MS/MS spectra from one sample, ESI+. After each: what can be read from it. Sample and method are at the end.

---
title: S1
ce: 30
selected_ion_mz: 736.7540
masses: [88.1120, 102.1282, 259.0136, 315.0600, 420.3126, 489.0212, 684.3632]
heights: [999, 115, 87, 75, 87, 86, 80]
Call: By mass alone: 88.1120 C5H14N+. Ranked ion formulas (unconfirmed): C48H98NO3+ (36% of fragment height). Observed at 1221 s.

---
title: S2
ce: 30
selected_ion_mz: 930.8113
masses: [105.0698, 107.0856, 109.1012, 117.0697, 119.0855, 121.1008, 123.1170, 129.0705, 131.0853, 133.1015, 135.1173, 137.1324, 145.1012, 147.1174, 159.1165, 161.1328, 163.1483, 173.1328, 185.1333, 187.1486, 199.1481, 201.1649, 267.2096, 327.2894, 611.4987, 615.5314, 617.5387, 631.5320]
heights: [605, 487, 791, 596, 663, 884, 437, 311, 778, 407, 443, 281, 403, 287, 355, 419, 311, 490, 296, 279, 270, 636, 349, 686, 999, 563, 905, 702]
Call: By mass alone: 159.1165 C12H15+, 145.1012 C11H13+, 137.1324 C10H17+, 131.0853 C10H11+, 123.1170 C9H15+, 121.1008 C9H13+, 119.0855 C9H11+, 117.0697 C9H9+, 109.1012 C8H13+, 107.0856 C8H11+, 105.0698 C8H9+. The spectrum may be mixed. Observed at 1222 s.

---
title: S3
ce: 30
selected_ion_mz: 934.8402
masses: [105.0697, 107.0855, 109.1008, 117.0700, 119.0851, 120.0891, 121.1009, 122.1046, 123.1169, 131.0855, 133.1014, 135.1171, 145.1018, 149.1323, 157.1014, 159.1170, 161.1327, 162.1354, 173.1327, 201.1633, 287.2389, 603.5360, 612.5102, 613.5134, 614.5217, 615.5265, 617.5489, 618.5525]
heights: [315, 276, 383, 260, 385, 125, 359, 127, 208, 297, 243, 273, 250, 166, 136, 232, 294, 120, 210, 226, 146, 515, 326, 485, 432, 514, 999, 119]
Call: By mass alone: 173.1327 C13H17+, 159.1170 C12H15+, 149.1323 C11H17+, 133.1014 C10H13+, 131.0855 C10H11+, 123.1169 C9H15+, 121.1009 C9H13+, 119.0851 C9H11+, 117.0700 C9H9+, 109.1008 C8H13+, 107.0855 C8H11+, 105.0697 C8H9+. The spectrum may be mixed. Observed at 1222 s.

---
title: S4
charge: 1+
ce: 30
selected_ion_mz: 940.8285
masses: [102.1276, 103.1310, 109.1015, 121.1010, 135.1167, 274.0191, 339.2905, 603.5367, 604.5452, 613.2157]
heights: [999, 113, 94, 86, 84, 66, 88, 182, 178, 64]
ion: [null, null, "C8H13+", "C9H13+", "C10H15+", null, null, null, null, null]
Call: Tentative composition C60H110NO6+. Observed at 1222 s.

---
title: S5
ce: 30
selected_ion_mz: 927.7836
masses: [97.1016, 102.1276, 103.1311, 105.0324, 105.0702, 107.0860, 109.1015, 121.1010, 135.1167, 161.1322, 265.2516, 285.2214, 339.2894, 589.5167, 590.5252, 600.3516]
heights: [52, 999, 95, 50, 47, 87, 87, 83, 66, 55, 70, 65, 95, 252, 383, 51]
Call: By mass alone: 161.1322 C12H17+, 135.1167 C10H15+, 121.1010 C9H13+, 109.1015 C8H13+, 102.1276 C6H16N+. The spectrum may be mixed. Observed at 1222 s.

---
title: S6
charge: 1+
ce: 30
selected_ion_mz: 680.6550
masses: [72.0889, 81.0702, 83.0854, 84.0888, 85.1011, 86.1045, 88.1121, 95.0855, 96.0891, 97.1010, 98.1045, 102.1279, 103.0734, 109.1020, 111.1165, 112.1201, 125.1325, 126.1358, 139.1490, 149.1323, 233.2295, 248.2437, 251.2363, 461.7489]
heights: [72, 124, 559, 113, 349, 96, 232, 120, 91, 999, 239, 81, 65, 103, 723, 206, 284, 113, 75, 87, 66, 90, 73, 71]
ion: [null, "C6H9+", "C6H11+", null, "C6H13+", null, null, "C7H11+", null, "C7H13+", null, null, null, "C8H13+", "C8H15+", null, "C9H17+", null, null, "C11H17+", null, null, "C17H31O+", null]
Call: Tentative composition C43H86NO4+. Observed at 1223 s.

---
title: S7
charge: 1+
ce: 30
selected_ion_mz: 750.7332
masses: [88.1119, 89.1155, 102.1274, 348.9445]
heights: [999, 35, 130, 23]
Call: Tentative composition C48H96NO4+. This scan alone may not settle the call. Observed at 1223 s.

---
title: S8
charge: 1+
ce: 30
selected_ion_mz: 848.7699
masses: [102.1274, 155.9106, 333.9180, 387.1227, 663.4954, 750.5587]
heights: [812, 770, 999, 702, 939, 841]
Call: Tentative composition C53H102NO6+. Observed at 1223 s.

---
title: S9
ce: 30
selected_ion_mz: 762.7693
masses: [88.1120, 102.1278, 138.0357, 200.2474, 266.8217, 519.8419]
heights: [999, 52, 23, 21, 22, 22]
ion: ["C5H14N+", "C6H16N+", null, null, null, null]
Call: A weak lead: Cer 50:0;O3, C50H101NO4, [M+H-H2O]+. Observed at 1223 s.

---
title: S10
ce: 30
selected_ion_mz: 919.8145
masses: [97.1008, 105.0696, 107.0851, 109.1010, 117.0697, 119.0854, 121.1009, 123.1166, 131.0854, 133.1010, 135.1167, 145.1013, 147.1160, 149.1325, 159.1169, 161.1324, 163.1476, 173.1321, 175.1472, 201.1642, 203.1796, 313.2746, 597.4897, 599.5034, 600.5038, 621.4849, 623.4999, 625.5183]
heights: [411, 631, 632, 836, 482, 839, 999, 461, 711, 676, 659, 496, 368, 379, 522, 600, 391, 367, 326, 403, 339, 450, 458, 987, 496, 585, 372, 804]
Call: Ion formula C57H108NO7+; adduct and structure open. Likely class: Glycerolipids. What was isolated is the M+1 isotope of that ion. The spectrum may be mixed. Observed at 1223 s.

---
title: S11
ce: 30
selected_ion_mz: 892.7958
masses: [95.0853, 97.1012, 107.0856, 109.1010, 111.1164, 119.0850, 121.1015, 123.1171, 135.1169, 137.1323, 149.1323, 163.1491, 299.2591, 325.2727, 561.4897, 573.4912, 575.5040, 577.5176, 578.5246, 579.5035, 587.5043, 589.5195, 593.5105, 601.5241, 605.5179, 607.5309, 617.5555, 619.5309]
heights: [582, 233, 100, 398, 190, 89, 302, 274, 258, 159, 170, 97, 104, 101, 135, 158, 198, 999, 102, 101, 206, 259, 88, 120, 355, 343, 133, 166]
ion: ["C7H11+", "C7H13+", "C8H11+", "C8H13+", "C8H15+", "C9H11+", "C9H13+", "C9H15+", "C10H15+", "C10H17+", "C11H17+", null, null, "C20H37O3+", null, null, "C37H67O4+", "C37H69O4+", null, null, null, "C38H69O4+", null, null, null, null, null, null]
Call: C55H106NO7+; most likely C55H102O7 as [M+NH4]+. No structure assigned. Observed at 1223 s.

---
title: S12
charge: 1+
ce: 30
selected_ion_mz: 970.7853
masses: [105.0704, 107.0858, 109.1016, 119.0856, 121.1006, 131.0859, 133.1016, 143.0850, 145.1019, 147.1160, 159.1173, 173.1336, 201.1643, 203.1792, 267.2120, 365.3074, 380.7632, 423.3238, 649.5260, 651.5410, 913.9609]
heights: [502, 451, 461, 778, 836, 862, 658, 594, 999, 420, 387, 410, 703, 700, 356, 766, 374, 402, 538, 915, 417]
ion: ["C8H9+", "C8H11+", "C8H13+", "C9H11+", "C9H13+", "C10H11+", "C10H13+", "C11H11+", null, "C11H15+", "C12H15+", null, "C15H21+", "C15H23+", null, "C26H39N+•", null, "C29H43O2+", "C39H71NO6+•", "C39H73NO6+•", null]
Call: Ion formula C63H104NO6+; adduct and structure open. Likely class: Glycerolipids. Observed at 1223 s.

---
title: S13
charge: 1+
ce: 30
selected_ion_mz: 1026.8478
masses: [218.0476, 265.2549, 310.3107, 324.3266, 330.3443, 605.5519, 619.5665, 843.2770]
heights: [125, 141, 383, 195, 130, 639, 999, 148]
ion: [null, null, "C20H40NO+", null, null, "C42H71NO+•", "C40H75O4+", null]
Call: Tentative composition C67H112NO6+. This scan alone may not settle the call. Observed at 1223 s.

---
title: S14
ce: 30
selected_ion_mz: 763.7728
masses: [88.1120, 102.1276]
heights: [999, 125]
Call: Tentative composition C50H100NO3+. What was isolated is the M+1 isotope of that ion. Observed at 1223 s.

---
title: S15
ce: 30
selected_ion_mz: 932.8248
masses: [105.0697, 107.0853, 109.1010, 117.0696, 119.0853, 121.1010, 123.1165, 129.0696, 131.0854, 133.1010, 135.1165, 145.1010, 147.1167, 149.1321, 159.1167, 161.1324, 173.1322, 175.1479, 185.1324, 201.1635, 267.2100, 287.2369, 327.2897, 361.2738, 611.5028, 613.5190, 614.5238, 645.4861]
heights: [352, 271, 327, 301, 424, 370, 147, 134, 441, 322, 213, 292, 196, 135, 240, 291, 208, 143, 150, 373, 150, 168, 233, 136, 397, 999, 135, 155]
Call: By mass alone: 173.1322 C13H17+, 161.1324 C12H17+, 159.1167 C12H15+, 149.1321 C11H17+, 147.1167 C11H15+, 145.1010 C11H13+, 135.1165 C10H15+, 133.1010 C10H13+, 131.0854 C10H11+, 129.0696 C10H9+, 123.1165 C9H15+, 121.1010 C9H13+, 119.0853 C9H11+, 117.0696 C9H9+, 109.1010 C8H13+, 107.0853 C8H11+, 105.0697 C8H9+. The spectrum may be mixed. Observed at 1223 s.

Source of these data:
Organism: Caenorhabditis elegans
Mass spectrometer: Thermo Orbitrap ID-X Tribrid
Genotype: wild type
Material: whole worms (day 1 adults)
Time: day 1 adult
Method: positive mode lipidomics, C18
Medium: NGM plates with OP50, 51 mM NaCl
Sample: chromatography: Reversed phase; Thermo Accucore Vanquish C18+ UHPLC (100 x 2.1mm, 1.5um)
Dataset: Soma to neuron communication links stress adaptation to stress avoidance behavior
